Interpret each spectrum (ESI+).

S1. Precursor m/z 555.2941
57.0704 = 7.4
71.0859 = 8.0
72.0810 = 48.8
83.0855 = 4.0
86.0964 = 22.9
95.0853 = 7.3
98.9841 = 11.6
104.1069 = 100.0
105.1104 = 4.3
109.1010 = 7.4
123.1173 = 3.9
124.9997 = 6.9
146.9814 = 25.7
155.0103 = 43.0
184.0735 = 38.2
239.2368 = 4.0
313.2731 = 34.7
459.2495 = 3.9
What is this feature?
Fragments with one fitting formula: 104.1069 C5H14NO+, 86.0964 C5H12N+, 72.0810 C4H10N+. Often a marker: 104.1069 (choline); isomers are possible. Retention time: 6.1 min.

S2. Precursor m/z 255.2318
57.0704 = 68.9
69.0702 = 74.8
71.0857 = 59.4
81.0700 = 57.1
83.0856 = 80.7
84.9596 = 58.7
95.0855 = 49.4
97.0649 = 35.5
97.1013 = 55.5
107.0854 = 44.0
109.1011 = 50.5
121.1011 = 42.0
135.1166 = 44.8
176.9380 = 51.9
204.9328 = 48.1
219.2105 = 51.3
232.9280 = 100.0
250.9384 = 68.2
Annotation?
Precursor loses 2 H2O to 219.2105. The ion is C16H31O2+. Retention time: 6.1 min.

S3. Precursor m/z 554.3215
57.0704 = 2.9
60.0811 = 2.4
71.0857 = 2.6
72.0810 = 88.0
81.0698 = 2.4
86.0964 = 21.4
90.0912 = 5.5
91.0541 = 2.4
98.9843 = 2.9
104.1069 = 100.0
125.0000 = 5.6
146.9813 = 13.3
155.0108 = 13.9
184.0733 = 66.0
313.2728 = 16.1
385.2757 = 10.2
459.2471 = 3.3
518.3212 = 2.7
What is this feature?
Fragments with one fitting formula: 104.1069 C5H14NO+, 86.0964 C5H12N+, 72.0810 C4H10N+. Often a marker: 104.1069 (choline); isomers are possible. Retention time: 6.1 min.

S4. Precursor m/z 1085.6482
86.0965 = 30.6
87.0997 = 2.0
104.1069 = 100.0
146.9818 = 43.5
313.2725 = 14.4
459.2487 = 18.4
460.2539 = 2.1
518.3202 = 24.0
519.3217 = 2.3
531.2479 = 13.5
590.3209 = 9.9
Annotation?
Fragments with one fitting formula: 104.1069 C5H14NO+, 86.0965 C5H12N+. Often a marker: 104.1069 (choline), 86.0965 (leucine or isoleucine immonium); isomers are possible. Retention time: 6.1 min.

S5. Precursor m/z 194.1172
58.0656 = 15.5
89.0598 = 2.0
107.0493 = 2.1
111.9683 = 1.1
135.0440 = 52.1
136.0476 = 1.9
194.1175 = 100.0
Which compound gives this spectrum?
Precursor loses C3H9N to 135.0440. [M]+ of C11H16NO2; best candidate, uncertain: (4-carboxyphenyl)methyl-trimethylazanium, C[N+](C)(C)Cc1ccc(C(=O)O)cc1. Retention time: 6.1 min.
Candidates for C11H16NO2 [M]+, with the chance of each: (4-carboxyphenyl)methyl-trimethylazanium, C[N+](C)(C)Cc1ccc(C(=O)O)cc1 58% | (3-carboxyphenyl)methyl-trimethylazanium, C[N+](C)(C)Cc1cccc(C(=O)O)c1 6% | none of these 36%

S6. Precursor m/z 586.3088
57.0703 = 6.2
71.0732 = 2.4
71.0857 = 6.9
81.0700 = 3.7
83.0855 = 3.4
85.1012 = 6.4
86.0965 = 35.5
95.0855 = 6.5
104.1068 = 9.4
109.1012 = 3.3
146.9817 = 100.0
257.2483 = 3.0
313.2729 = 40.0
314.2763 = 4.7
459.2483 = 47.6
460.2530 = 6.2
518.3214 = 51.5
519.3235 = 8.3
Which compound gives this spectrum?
Fragments with one fitting formula: 104.1068 C5H14NO+, 86.0965 C5H12N+, 71.0857 C5H11+. Retention time: 6.2 min.

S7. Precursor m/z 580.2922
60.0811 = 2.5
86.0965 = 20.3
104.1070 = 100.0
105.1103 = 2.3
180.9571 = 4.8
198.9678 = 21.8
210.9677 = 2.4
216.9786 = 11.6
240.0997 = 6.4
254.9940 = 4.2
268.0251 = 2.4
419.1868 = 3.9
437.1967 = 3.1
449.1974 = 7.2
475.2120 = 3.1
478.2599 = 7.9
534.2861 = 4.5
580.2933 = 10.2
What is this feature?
Fragments with one fitting formula: 104.1070 C5H14NO+, 86.0965 C5H12N+. Often a marker: 104.1070 (choline); isomers are possible. Tentative formulas, best first: C28H47NNaO8S+ 0.16. Retention time: 6.2 min.

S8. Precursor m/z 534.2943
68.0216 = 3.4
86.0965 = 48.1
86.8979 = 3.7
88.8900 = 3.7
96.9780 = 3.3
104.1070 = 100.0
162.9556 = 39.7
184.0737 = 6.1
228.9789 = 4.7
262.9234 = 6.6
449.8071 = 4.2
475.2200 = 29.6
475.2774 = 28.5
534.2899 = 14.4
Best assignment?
Precursor loses C3H9N to 475.2200. A weak lead: LPC 16:0, C24H50NO7P, [M+K]+. Retention time: 6.2 min.

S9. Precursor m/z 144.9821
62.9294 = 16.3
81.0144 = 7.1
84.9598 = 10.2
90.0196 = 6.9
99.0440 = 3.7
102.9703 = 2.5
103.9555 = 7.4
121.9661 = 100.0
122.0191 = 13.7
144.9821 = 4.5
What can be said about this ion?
Reads as inorganic or metal-containing ion. Retention time: 6.2 min.

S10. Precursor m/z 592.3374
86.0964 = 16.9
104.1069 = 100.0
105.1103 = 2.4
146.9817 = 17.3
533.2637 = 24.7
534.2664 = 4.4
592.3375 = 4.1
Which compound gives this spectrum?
Precursor loses C3H9N to 533.2637. A weak lead: LPC 22:5, C30H52NO7P, [M+Na]+. Retention time: 6.2 min.

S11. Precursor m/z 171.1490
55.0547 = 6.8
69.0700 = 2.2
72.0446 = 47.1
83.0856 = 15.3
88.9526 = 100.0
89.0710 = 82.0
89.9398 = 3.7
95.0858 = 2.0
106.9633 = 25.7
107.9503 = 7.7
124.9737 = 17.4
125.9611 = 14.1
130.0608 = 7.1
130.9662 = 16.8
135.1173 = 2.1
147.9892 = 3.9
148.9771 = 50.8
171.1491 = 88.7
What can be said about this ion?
Likely formula C9H18N2O ([M+H]+, ion C9H19N2O+). Retention time: 6.2 min.

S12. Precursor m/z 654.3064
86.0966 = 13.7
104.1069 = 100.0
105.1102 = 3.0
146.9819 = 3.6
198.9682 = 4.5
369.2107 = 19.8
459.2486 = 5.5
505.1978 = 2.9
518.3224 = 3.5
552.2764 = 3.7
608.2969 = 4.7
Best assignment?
Fragments with one fitting formula: 104.1069 C5H14NO+, 86.0966 C5H12N+. Often a marker: 104.1069 (choline); isomers are possible. Retention time: 6.2 min.

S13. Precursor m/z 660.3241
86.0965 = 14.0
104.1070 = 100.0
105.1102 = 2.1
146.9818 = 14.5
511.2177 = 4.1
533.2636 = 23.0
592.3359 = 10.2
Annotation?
Fragments with one fitting formula: 104.1070 C5H14NO+, 86.0965 C5H12N+. Often a marker: 104.1070 (choline); isomers are possible. Tentative formulas, best first: C26H57NNaO12P2+ 0.12. Retention time: 6.2 min.

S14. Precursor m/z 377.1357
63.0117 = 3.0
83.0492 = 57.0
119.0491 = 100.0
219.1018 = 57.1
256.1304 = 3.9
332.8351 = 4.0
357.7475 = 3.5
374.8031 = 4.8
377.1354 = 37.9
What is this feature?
Tentative composition C21H22NaO5+. Retention time: 6.2 min.

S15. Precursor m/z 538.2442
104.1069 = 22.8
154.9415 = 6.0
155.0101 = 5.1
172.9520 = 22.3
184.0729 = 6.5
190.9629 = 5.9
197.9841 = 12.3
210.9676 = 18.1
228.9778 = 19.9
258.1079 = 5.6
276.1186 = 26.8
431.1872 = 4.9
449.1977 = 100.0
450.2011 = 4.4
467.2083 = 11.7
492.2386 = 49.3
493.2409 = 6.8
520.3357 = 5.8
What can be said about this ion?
Precursor loses CH2O2 to 492.2386. Fragments with one fitting formula: 104.1069 C5H14NO+. Often a marker: 104.1069 (choline); isomers are possible. Retention time: 6.2 min.

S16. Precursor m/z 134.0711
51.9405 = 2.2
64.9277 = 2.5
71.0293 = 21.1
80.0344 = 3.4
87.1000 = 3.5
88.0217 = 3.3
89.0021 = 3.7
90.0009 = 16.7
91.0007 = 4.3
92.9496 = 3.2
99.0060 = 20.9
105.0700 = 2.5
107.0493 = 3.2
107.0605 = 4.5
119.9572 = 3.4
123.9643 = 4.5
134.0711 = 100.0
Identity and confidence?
Precursor loses HCN to 107.0605. The ion is C7H8N3+. A better scan would help confirm this. Retention time: 6.2 min.

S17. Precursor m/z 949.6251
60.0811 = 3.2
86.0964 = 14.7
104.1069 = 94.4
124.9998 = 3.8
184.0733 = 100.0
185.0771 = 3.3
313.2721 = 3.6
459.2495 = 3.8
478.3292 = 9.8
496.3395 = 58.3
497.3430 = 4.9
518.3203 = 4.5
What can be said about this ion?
Fragments with one fitting formula: 104.1069 C5H14NO+, 86.0964 C5H12N+. Often a marker: 104.1069 (choline); isomers are possible. Retention time: 6.3 min.

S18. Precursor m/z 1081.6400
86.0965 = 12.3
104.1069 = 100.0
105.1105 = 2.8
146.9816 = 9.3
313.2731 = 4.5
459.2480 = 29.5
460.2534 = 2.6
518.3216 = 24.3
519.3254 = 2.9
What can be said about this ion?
Fragments with one fitting formula: 104.1069 C5H14NO+, 86.0965 C5H12N+. Often a marker: 104.1069 (choline); isomers are possible. Retention time: 6.3 min.

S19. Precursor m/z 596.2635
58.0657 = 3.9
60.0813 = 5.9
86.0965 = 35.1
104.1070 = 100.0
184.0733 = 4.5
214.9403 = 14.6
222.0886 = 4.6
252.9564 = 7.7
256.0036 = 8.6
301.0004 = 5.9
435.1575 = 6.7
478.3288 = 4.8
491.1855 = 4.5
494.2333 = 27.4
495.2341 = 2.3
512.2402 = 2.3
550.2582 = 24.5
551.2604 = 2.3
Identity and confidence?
Precursor loses CH2O2 to 550.2582. Fragments with one fitting formula: 104.1070 C5H14NO+, 86.0965 C5H12N+, 60.0813 C3H10N+. Often a marker: 104.1070 (choline); isomers are possible. Retention time: 6.3 min.

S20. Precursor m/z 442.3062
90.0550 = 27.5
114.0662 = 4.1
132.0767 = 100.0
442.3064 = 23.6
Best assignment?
Tentative composition C26H40N3O3+. Retention time: 6.3 min.

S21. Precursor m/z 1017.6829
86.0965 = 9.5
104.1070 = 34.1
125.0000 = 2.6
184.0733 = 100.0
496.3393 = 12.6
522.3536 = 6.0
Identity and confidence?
Fragments with one fitting formula: 104.1070 C5H14NO+, 86.0965 C5H12N+. Often a marker: 104.1070 (choline); isomers are possible. Retention time: 6.3 min.

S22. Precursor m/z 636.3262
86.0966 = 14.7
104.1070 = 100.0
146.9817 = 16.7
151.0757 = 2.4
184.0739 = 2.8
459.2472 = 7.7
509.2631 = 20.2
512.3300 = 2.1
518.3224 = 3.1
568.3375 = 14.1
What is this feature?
Tentative composition C31H52NNaO9P+. Another ion of the same compound would help confirm this. Retention time: 6.3 min.

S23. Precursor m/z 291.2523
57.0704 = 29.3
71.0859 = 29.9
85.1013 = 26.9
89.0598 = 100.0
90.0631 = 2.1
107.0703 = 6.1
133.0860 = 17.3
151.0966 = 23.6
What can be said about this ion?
Tentatively 2-[2-(2-decoxyethoxy)ethoxy]ethanol, CCCCCCCCCCOCCOCCOCCO or a related isomer (C16H34O4, [M+H]+). Retention time: 6.3 min.
Candidates for C16H34O4 [M+H]+, with the chance of each: 2-[2-(2-decoxyethoxy)ethoxy]ethanol, CCCCCCCCCCOCCOCCOCCO 54% | 2-[2-(2-decan-2-yloxyethoxy)ethoxy]ethanol, CCCCCCCCC(C)OCCOCCOCCO 4% | none of these 42%

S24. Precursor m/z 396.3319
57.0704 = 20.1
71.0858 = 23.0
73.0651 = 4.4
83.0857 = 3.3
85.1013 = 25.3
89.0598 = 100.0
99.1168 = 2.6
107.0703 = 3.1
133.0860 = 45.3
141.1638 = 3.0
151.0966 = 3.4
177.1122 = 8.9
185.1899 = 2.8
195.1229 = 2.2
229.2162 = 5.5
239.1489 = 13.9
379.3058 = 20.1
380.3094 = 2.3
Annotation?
Precursor loses NH3 to 379.3058. Tentatively 2-[2-[2-[2-(2-decoxyethoxy)ethoxy]ethoxy]ethoxy]ethanol, CCCCCCCCCCOCCOCCOCCOCCOCCO or a related isomer (C20H42O6, [M+NH4]+). Likely class: Organooxygen compounds. Retention time: 6.3 min.
Candidates for C20H42O6 [M+NH4]+, with the chance of each: 2-[2-[2-[2-(2-decoxyethoxy)ethoxy]ethoxy]ethoxy]ethanol, CCCCCCCCCCOCCOCCOCCOCCOCCO 53% | CCCCC(C)CCCCOCCOCCOCCOCCOCCO 6% | CCCCCCC(C)CCOCCOCCOCCOCCOCCO 5% | CC(C)CCCCCCCOCCOCCOCCOCCOCCO 4% | CCCCCC(C)CCCOCCOCCOCCOCCOCCO 4% | none of these 28%

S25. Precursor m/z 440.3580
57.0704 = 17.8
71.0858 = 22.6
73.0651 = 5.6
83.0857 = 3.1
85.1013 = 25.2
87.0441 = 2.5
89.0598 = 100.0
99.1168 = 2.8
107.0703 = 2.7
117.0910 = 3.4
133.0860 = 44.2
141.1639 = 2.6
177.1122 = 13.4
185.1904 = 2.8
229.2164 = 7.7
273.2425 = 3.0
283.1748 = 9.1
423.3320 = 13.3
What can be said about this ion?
Precursor loses NH3 to 423.3320. Tentatively CCCCCCCCCCOCCOCCOCCOCCOCCOCCO or a related isomer (C22H46O7, [M+NH4]+). Retention time: 6.3 min.
Candidates for C22H46O7 [M+NH4]+, with the chance of each: CCCCCCCCCCOCCOCCOCCOCCOCCOCCO 64% | CC(C)CCCCCCCOCCOCCOCCOCCOCCOCCO 6% | none of these 30%
